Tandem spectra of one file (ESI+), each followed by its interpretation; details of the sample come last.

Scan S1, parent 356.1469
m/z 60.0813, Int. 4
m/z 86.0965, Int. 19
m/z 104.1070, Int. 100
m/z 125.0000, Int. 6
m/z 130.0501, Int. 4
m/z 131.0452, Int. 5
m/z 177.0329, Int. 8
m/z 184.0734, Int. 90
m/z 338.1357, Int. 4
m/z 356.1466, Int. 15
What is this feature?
A weak lead: LPC 5:1;O, C13H26NO8P, [M+H]+. Estimated probability 0.89. Elutes at 0.4 min.
Fragment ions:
- m/z 60.0813 C3H10N+
- m/z 86.0965 C5H12N+
- m/z 104.1070 C5H14NO+
- m/z 125.0000 C2H6O4P+
- m/z 130.0501 C5H8NO3+
- m/z 184.0734 C5H15NO4P+ loss of C8H12O4
- m/z 338.1357 C13H25NO7P+ loss of H2O
- m/z 356.1466 C13H27NO8P+ (precursor)

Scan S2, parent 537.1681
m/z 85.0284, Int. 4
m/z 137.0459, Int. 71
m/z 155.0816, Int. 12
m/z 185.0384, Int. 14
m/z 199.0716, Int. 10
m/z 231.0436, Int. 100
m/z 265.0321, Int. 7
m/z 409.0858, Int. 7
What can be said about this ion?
Tentatively Inosine, O=c1nc[nH]c2c1ncn2C1OC(CO)C(O)C1O (C10H12N4O5, [2M+H]+). Another ion of the same compound would help confirm this. Estimated probability 0.54. Elutes at 0.4 min.
Fragment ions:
- m/z 85.0284 C4H5O2+
- m/z 137.0459 C5H5N4O+
- m/z 155.0816 C7H11N2O2+
- m/z 199.0716 C8H11N2O4+
- m/z 265.0321 C8H5N6O5+
- m/z 409.0858 C13H13N8O8+ loss of C7H12O2

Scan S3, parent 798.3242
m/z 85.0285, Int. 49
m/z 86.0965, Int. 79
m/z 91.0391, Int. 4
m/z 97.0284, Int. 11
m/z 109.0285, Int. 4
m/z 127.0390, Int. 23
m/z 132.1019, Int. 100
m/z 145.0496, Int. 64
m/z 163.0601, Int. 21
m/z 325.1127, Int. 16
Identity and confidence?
Ion formula probably C30H56NO23+. Estimated probability 0.72. Elutes at 0.4 min.
Fragment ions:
- m/z 85.0285 C4H5O2+
- m/z 86.0965 C5H12N+
- m/z 91.0391 C3H7O3+
- m/z 97.0284 C5H5O2+
- m/z 109.0285 C6H5O2+
- m/z 127.0390 C6H7O3+
- m/z 132.1019 C6H14NO2+
- m/z 145.0496 C6H9O4+
- m/z 163.0601 C6H11O5+
- m/z 325.1127 C12H21O10+

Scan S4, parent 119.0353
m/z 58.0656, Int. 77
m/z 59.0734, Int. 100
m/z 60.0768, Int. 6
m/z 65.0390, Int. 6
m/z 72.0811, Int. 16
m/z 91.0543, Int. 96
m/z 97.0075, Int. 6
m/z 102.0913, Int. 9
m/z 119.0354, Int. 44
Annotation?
Ion formula probably C5H3N4+. Another ion of the same compound would help confirm this. Elutes at 0.4 min.

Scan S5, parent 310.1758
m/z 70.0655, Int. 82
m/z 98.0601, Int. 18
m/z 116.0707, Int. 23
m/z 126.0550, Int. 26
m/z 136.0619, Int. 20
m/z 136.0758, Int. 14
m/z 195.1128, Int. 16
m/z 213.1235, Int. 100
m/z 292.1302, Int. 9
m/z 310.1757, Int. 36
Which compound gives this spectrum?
[M+H]+ of C15H23N3O4; probably Pro-Pro-Pro, O=C(O)C1CCCN1C(=O)C1CCCN1C(=O)C1CCCN1 or a near isomer. Class: Polypeptides. Estimated probability 0.77. Elutes at 0.4 min.
Fragment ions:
- m/z 70.0655 C4H8N+
- m/z 98.0601 C5H8NO+
- m/z 116.0707 C5H10NO2+ loss of C10H14N2O2
- m/z 126.0550 C6H8NO2+ loss of C9H16N2O2
- m/z 136.0758 C8H10NO+ loss of C7H14N2O3
- m/z 195.1128 C10H15N2O2+ loss of C5H9NO2
- m/z 213.1235 C10H17N2O3+ loss of C5H7NO
- m/z 310.1757 C15H24N3O4+ (precursor)
Chance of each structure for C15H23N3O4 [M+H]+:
- Pro-Pro-Pro, O=C(O)C1CCCN1C(=O)C1CCCN1C(=O)C1CCCN1, p=77%
- none of these, p=23%

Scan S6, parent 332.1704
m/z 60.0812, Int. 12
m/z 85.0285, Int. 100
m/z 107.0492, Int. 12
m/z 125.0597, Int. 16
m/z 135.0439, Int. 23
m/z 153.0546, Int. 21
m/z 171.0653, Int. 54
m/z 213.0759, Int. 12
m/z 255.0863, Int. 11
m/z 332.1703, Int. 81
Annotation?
A weak lead: CAR 8:2;O3, C15H25NO7, [M+H]+. Estimated probability 0.51. Elutes at 0.4 min.
Fragment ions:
- m/z 60.0812 C3H10N+
- m/z 85.0285 C4H5O2+
- m/z 107.0492 C7H7O+
- m/z 125.0597 C7H9O2+
- m/z 135.0439 C8H7O2+ loss of C7H19NO5
- m/z 153.0546 C8H9O3+ loss of C7H17NO4
- m/z 171.0653 C8H11O4+ loss of C7H15NO3
- m/z 213.0759 C10H13O5+ loss of C5H13NO2
- m/z 255.0863 C12H15O6+ loss of C3H11NO
- m/z 332.1703 C15H26NO7+ (precursor)

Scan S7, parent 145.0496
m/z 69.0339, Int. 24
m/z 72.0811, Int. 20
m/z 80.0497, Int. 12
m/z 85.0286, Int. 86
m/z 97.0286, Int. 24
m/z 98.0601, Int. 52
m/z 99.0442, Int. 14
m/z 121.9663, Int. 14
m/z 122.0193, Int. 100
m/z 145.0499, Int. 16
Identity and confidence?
The ion is C6H9O4+. Elutes at 0.4 min.

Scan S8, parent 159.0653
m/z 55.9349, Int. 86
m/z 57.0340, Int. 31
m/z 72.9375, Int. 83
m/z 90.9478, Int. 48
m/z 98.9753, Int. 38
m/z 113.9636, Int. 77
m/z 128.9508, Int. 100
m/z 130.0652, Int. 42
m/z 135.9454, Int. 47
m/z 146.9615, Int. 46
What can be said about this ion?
Fragments with one fitting formula: 57.0340 C3H5O+. Elutes at 0.4 min.

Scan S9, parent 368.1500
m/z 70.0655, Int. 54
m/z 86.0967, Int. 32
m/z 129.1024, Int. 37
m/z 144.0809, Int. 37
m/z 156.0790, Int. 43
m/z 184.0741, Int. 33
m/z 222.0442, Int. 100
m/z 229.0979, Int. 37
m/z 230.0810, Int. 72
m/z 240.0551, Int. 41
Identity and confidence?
Fragments with one fitting formula: 144.0809 C10H10N+, 129.1024 C6H13N2O+, 86.0967 C5H12N+, 70.0655 C4H8N+. Elutes at 0.5 min.

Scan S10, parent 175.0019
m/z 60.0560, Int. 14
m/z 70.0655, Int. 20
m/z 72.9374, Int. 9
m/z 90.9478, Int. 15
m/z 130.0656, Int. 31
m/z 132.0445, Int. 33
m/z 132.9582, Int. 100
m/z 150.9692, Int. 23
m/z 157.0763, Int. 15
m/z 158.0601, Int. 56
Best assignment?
Unknown. Elutes at 0.5 min.

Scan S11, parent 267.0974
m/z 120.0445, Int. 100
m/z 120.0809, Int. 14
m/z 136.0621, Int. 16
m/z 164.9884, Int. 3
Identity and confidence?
Likely Aminobenzoyl-glutamate, Nc1ccc(C(=O)NC(CCC(=O)O)C(=O)O)cc1 (C12H14N2O5, [M+H]+). Estimated probability 0.79. Elutes at 0.5 min.
Fragment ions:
- m/z 120.0445 C7H6NO+ (piece *C(=O)c1ccc(N)cc1)
- m/z 120.0809 C8H10N+ loss of C4H5NO5
Chance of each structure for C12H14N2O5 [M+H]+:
- Aminobenzoyl-glutamate, Nc1ccc(C(=O)NC(CCC(=O)O)C(=O)O)cc1, p=79%
- none of these, p=21%

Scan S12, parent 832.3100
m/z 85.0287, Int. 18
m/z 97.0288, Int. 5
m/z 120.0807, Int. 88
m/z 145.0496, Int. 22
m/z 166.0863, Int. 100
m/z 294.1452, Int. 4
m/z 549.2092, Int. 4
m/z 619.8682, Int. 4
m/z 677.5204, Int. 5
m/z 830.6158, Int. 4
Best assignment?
Ion formula probably C33H54NO23+. Estimated probability 0.59. Elutes at 0.5 min.
Fragment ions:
- m/z 85.0287 C4H5O2+
- m/z 97.0288 C5H5O2+
- m/z 120.0807 C8H10N+
- m/z 145.0496 C6H9O4+
- m/z 166.0863 C9H12NO2+

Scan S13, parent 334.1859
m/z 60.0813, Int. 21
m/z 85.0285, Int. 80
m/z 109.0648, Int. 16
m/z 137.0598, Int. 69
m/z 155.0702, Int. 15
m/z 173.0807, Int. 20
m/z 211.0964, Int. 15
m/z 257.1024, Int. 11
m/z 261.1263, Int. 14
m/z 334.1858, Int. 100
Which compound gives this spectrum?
A weak lead: CAR 8:1;O3, C15H27NO7, [M+H]+. Estimated probability 0.63. Elutes at 0.5 min.
Fragment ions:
- m/z 60.0813 C3H10N+
- m/z 85.0285 C4H5O2+
- m/z 109.0648 C7H9O+
- m/z 137.0598 C8H9O2+ loss of C7H19NO5
- m/z 155.0702 C8H11O3+ loss of C7H17NO4
- m/z 173.0807 C8H13O4+ loss of C7H15NO3
- m/z 257.1024 C12H17O6+ loss of C3H11NO
- m/z 334.1858 C15H28NO7+ (precursor)

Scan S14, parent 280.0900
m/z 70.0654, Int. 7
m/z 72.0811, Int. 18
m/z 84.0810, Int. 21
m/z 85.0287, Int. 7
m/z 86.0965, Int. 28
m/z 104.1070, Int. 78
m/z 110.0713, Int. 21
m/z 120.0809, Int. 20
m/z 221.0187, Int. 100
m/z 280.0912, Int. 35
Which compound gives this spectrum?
Fragments with one fitting formula: 110.0713 C5H8N3+, 86.0965 C5H12N+, 85.0287 C4H5O2+, 84.0810 C5H10N+, 72.0811 C4H10N+, 70.0654 C4H8N+. Elutes at 0.5 min.

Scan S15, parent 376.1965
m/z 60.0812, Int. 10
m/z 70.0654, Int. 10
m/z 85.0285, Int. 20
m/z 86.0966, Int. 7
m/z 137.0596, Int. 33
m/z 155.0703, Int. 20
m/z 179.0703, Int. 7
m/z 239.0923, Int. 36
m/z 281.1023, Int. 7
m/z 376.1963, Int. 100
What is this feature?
The ion is C17H30NO8+. Estimated probability 0.97. Elutes at 0.5 min.
Fragment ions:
- m/z 60.0812 C3H10N+
- m/z 70.0654 C4H8N+
- m/z 85.0285 C4H5O2+
- m/z 86.0966 C5H12N+
- m/z 137.0596 C8H9O2+
- m/z 155.0703 C8H11O3+
- m/z 179.0703 C10H11O3+ loss of C7H19NO5
- m/z 281.1023 C14H17O6+ loss of C3H13NO2
- m/z 376.1963 C17H30NO8+ (precursor)

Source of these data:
Species: Mus musculus
MS platform: Q Exactive
Preparation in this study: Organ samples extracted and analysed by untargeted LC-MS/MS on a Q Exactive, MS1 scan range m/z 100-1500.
Sex: female
Data set: ABX 3D Mouse Plates 22-28
Keywords: 3DMouse
Accession: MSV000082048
